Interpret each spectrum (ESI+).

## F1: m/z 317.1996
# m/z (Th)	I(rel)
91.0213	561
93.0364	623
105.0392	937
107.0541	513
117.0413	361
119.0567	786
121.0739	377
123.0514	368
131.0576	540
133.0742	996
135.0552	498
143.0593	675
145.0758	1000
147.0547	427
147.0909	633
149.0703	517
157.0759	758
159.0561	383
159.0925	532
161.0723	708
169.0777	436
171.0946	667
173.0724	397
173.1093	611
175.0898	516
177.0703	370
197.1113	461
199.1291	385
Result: Low-mass fragments fit 145.0758 C9H9N2+. No confident formula. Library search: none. Retention 2.4 min.

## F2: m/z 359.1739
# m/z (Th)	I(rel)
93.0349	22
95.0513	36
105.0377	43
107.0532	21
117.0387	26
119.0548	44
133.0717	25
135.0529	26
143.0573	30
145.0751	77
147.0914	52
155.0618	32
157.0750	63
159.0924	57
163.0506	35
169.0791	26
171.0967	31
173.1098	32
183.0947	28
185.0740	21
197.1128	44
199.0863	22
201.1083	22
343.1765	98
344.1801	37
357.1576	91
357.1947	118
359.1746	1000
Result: Low-mass fragments fit 147.0914 C9H11N2+. No confident formula. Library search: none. Retention 2.4 min.

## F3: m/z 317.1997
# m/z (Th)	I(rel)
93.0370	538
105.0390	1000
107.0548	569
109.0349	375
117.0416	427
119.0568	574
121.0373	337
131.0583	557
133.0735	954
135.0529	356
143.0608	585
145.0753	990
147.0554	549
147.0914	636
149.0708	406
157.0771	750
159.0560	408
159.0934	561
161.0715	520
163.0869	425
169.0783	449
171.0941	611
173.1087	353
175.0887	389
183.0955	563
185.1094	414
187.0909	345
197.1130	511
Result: Low-mass fragments fit 147.0914 C9H11N2+, 143.0608 C9H7N2+. No confident formula. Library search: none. Retention 2.4 min.

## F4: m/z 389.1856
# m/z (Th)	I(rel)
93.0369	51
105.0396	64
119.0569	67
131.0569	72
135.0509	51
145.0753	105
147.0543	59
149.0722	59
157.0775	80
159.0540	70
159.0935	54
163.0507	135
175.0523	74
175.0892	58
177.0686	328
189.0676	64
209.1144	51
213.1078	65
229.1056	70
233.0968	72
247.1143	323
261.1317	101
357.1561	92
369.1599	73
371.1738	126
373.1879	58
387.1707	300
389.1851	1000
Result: Precursor loses H2O to 371.1738. No confident formula. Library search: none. Retention 2.4 min.

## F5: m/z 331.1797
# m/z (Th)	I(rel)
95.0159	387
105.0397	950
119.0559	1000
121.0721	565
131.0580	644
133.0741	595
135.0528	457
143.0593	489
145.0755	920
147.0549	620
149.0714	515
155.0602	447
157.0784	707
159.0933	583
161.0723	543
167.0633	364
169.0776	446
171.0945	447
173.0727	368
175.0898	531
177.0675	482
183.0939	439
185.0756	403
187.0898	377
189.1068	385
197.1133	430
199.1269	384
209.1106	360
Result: Low-mass fragments fit 147.0549 C8H7N2O+, 145.0755 C9H9N2+. No confident formula. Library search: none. Retention 2.4 min.

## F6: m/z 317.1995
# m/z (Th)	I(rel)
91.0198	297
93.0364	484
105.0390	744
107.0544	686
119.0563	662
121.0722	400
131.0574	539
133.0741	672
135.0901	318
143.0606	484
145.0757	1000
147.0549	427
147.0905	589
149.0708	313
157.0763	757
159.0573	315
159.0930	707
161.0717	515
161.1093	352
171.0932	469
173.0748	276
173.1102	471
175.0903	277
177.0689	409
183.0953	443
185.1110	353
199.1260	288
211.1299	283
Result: Low-mass fragments fit 145.0757 C9H9N2+, 143.0606 C9H7N2+. No confident formula. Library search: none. Retention 2.4 min.

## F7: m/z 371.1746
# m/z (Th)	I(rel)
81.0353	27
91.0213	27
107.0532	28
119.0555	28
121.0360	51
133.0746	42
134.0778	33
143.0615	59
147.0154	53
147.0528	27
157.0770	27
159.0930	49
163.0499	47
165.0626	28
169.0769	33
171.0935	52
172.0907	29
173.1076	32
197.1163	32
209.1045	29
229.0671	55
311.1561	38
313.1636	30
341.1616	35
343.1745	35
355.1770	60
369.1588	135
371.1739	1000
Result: Low-mass fragments fit 173.1076 C11H13N2+. No confident formula. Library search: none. Retention 2.4 min.

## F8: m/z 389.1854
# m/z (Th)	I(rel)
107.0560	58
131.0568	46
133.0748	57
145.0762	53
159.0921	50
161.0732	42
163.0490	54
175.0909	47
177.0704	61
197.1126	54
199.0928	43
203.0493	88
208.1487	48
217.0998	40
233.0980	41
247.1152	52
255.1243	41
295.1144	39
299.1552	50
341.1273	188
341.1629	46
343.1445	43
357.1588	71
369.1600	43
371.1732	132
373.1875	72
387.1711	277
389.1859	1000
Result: Precursor loses H2O to 371.1732, CH4O to 357.1588. Low-mass fragments fit 145.0762 C9H9N2+. No confident formula. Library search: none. Retention 2.5 min.

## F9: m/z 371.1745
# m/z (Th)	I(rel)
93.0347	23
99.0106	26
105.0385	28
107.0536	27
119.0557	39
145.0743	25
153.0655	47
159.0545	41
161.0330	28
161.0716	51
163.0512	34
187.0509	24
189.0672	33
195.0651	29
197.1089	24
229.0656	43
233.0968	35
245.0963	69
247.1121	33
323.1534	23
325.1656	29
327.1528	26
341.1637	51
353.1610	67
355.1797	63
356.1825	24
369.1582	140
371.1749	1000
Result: Precursor loses CH2O to 341.1637. Low-mass fragments fit 153.0655 C7H9N2O2+. No confident formula. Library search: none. Retention 2.5 min.

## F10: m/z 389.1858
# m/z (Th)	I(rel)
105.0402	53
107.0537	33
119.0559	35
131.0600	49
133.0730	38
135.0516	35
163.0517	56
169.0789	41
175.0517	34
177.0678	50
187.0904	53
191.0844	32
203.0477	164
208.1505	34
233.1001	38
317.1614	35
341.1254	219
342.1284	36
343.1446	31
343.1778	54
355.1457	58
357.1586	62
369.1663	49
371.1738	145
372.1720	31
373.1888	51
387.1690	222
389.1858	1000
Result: Precursor loses H2O to 371.1738, CH4O to 357.1586. Low-mass fragments fit 131.0600 C8H7N2+. No confident formula. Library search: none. Retention 2.5 min.

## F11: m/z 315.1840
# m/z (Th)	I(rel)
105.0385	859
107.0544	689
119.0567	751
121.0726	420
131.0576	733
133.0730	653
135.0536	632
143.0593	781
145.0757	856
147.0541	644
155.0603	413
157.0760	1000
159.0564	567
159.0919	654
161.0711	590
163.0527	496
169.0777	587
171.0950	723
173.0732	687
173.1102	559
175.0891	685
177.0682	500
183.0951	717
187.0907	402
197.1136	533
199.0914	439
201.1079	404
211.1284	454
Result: Low-mass fragments fit 145.0757 C9H9N2+. No confident formula. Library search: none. Retention 2.5 min.

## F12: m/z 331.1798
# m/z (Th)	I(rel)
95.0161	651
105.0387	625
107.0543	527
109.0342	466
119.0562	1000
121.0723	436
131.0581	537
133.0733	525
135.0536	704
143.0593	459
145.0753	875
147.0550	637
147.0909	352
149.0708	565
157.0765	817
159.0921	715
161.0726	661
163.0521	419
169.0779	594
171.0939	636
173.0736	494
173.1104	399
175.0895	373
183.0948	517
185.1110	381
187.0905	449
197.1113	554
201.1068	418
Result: No confident formula. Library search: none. Retention 2.5 min.

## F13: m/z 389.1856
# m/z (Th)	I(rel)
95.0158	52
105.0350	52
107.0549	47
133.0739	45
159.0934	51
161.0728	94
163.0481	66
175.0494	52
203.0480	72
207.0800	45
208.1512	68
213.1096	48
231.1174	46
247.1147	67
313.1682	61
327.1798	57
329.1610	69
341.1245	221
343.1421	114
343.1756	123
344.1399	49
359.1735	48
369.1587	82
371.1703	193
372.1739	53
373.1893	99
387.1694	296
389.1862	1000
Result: Precursor loses CH2O to 359.1735, C2H6O to 343.1421. No confident formula. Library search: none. Retention 2.5 min.

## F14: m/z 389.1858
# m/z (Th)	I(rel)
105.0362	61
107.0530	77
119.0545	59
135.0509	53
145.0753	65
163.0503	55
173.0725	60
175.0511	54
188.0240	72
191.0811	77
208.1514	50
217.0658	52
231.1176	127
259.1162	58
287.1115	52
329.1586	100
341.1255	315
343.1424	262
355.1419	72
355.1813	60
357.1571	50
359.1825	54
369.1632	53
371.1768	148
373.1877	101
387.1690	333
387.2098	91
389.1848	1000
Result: Precursor loses C2H6O to 343.1424. No confident formula. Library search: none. Retention 2.6 min.

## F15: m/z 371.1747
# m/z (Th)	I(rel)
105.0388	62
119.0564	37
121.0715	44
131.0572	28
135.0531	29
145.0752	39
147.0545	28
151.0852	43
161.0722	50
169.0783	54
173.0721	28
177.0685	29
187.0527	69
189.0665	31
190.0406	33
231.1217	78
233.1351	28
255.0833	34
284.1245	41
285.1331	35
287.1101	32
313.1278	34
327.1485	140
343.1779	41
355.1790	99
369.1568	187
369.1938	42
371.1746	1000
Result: Precursor loses CO to 343.1779. No confident formula. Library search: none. Retention 2.6 min.

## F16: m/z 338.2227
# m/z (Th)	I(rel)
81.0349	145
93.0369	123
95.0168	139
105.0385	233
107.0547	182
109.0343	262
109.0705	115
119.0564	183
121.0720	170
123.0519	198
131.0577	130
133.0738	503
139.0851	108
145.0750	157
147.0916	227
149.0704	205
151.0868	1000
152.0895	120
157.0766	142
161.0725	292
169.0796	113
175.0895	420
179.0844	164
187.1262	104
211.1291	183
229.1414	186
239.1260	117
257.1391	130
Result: Low-mass fragments fit 151.0868 C8H11N2O+, 147.0916 C9H11N2+. No confident formula. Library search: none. Retention 2.6 min.

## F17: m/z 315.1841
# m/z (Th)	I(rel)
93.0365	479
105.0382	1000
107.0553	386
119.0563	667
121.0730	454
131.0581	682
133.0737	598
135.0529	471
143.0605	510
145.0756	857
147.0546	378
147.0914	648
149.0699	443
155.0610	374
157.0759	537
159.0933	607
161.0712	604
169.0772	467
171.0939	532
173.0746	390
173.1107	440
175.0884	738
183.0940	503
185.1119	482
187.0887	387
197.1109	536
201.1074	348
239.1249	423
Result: Low-mass fragments fit 147.0914 C9H11N2+, 145.0756 C9H9N2+, 143.0605 C9H7N2+. No confident formula. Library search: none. Retention 2.6 min.

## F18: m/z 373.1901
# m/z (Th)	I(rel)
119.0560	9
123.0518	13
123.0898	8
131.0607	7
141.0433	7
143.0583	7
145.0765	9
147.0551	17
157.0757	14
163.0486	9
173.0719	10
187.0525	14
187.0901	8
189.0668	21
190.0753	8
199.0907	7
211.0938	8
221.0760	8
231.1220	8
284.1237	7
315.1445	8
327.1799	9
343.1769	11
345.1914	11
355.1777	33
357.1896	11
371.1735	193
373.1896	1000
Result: Precursor loses H2O to 355.1777. No confident formula. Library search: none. Retention 2.7 min.

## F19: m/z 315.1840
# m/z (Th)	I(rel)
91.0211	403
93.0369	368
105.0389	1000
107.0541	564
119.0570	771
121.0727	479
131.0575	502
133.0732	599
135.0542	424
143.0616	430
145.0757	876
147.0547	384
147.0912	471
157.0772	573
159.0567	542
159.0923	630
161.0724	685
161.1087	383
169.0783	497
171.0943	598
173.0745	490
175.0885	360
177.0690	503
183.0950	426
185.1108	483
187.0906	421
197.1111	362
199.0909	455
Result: Low-mass fragments fit 147.0912 C9H11N2+, 145.0757 C9H9N2+. No confident formula. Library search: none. Retention 2.7 min.

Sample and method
Species: Sarcophyton glaucum
MS platform: maXis
Setting: marine, 5-30 m depth
Material: soft coral, dried
Method: C18 reverse phase, ESI positive, maXis
Extract: dichloromethane-methanol (1:1)
Data set: Indonesian Marine Soft Coral in Sabang Island 2020
Tags: Diterpenoid, Cembrane, Sabang Island
Repository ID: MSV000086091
